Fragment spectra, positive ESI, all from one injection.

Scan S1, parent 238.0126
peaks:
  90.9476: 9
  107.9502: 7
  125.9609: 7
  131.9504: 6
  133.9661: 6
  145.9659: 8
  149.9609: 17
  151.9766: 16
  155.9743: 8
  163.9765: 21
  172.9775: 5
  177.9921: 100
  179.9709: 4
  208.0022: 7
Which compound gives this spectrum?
Reads as inorganic or metal-containing ion. Observed at 13.1 min.

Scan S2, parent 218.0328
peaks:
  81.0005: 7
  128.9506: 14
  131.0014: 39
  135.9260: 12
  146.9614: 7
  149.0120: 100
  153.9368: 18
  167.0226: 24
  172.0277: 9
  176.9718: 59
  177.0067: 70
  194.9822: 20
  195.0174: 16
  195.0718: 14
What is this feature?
Reads as metal adduct ion. A better scan would help confirm this. Observed at 13.0 min.

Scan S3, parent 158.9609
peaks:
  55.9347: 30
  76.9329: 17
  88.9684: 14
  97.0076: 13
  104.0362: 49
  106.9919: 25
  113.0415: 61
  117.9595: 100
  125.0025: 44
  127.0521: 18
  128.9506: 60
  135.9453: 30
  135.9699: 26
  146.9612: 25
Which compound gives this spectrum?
Reads as inorganic or metal-containing ion. A better scan would help confirm this. Observed at 13.1 min.

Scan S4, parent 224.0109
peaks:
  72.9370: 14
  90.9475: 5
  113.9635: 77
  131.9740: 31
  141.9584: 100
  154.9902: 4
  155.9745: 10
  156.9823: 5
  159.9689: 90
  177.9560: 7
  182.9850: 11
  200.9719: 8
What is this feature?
Reads as inorganic or metal-containing ion. Observed at 13.0 min.

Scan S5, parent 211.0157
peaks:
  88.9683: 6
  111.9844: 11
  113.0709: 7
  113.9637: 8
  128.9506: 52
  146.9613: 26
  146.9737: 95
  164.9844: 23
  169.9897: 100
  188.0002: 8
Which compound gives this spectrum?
Reads as inorganic or metal-containing ion. Observed at 13.1 min.

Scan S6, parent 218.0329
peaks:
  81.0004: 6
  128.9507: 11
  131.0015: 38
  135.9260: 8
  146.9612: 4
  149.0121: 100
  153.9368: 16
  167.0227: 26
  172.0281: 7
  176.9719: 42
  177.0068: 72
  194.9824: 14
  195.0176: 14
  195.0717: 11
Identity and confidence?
Reads as metal adduct ion. A better scan would help confirm this. Observed at 13.1 min.

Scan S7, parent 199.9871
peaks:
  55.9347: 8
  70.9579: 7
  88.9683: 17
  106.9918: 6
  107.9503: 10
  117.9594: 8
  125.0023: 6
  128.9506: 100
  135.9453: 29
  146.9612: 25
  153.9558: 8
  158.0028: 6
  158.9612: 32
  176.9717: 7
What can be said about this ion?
Reads as inorganic or metal-containing ion. Observed at 13.0 min.

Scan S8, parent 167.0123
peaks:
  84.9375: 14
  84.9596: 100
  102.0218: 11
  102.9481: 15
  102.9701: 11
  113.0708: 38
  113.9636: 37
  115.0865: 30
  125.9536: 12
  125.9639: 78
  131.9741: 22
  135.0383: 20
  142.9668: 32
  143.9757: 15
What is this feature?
Reads as inorganic or metal-containing ion. Observed at 13.0 min.

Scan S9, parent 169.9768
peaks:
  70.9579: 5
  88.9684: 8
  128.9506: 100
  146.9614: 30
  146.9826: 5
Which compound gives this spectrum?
Reads as inorganic or metal-containing ion. Observed at 13.1 min.

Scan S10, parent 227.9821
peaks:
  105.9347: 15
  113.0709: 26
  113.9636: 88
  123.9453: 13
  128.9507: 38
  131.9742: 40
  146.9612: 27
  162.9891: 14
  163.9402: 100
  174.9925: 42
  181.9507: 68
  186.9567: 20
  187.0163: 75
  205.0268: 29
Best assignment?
Reads as inorganic or metal-containing ion. Observed at 13.1 min.

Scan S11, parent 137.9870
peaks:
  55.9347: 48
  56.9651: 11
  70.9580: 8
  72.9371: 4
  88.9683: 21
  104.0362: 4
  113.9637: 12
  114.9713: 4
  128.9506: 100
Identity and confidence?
Reads as inorganic or metal-containing ion. Observed at 13.0 min.

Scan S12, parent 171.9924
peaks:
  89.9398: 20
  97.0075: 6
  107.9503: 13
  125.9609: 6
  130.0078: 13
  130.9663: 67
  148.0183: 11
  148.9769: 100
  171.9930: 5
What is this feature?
Reads as inorganic or metal-containing ion. Observed at 13.1 min.

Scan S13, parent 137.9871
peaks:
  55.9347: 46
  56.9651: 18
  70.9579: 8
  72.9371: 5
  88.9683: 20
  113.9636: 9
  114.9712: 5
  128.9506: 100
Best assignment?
Reads as inorganic or metal-containing ion. Observed at 13.1 min.

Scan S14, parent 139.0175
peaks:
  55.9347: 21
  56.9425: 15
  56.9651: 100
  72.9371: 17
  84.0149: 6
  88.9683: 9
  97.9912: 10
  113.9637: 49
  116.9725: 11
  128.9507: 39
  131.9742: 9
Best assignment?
Reads as inorganic or metal-containing ion. Observed at 13.1 min.

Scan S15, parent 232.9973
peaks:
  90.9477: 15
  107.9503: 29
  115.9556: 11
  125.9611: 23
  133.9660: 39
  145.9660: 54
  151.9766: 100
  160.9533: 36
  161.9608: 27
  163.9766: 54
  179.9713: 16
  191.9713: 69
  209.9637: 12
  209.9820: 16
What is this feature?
Reads as inorganic or metal-containing ion. Observed at 13.1 min.

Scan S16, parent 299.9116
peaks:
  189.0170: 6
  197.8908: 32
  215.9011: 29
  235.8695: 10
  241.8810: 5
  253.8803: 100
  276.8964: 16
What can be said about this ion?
Reads as inorganic or metal-containing ion. Observed at 13.1 min.

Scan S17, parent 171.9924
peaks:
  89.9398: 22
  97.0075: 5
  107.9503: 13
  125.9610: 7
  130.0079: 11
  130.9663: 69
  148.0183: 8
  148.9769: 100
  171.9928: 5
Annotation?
Reads as inorganic or metal-containing ion. Observed at 13.0 min.

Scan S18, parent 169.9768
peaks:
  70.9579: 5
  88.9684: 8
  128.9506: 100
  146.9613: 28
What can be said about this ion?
Reads as inorganic or metal-containing ion. Observed at 13.0 min.

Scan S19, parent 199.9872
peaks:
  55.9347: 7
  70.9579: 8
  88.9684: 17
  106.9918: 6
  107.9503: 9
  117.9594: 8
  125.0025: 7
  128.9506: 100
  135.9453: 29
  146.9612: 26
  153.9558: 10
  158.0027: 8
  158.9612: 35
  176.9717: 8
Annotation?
Reads as inorganic or metal-containing ion. Observed at 13.1 min.

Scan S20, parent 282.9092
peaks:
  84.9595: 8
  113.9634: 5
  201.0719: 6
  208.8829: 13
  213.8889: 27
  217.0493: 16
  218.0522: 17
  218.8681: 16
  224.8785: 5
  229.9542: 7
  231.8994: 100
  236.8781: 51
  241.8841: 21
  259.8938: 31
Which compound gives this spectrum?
Reads as inorganic or metal-containing ion. Observed at 13.1 min.

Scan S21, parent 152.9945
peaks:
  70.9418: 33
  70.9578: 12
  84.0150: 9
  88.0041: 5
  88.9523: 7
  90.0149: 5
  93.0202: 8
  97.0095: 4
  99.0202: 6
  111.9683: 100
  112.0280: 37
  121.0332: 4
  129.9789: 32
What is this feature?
Reads as inorganic or metal-containing ion. A better scan would help confirm this. Observed at 13.1 min.

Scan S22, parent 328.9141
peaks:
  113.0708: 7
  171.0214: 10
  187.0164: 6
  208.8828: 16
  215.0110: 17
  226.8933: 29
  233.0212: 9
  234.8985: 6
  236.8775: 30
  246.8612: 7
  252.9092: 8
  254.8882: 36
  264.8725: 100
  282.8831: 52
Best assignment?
Reads as inorganic or metal-containing ion. Observed at 13.1 min.

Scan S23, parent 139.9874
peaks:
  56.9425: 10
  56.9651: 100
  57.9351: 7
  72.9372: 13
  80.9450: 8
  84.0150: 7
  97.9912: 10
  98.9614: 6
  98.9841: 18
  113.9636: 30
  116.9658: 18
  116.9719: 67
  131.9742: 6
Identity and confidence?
Reads as inorganic or metal-containing ion. Observed at 13.2 min.

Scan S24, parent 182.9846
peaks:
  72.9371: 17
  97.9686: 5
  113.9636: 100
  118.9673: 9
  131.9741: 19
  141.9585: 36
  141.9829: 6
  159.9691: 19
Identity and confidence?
Reads as inorganic or metal-containing ion. Observed at 13.1 min.

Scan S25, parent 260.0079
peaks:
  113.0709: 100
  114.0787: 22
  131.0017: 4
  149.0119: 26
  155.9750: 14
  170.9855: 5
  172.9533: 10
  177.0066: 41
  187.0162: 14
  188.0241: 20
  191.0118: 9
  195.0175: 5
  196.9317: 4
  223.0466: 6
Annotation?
Reads as inorganic or metal-containing ion. A better scan would help confirm this. Observed at 13.1 min.

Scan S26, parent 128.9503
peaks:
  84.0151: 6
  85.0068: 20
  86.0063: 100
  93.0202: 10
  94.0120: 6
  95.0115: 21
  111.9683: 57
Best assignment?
Reads as inorganic or metal-containing ion. A better scan would help confirm this. Observed at 13.1 min.

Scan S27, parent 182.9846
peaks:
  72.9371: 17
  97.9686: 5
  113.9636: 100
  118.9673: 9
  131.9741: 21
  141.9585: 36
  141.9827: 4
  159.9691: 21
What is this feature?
Reads as inorganic or metal-containing ion. Observed at 13.2 min.

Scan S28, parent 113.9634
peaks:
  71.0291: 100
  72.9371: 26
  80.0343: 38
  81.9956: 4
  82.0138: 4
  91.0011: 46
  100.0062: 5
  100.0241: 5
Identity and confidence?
Likely iron adduct ion: FeC2H4NO+. A better scan would help confirm this. Observed at 13.1 min.

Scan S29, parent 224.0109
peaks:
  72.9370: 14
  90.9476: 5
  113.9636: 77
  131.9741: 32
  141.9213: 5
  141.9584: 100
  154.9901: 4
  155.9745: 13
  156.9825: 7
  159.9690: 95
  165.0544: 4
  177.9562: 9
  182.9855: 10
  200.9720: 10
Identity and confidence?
Reads as inorganic or metal-containing ion. Observed at 13.1 min.

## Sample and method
Organism: Ursus thibetanus
MS platform: Q Exactive
Sample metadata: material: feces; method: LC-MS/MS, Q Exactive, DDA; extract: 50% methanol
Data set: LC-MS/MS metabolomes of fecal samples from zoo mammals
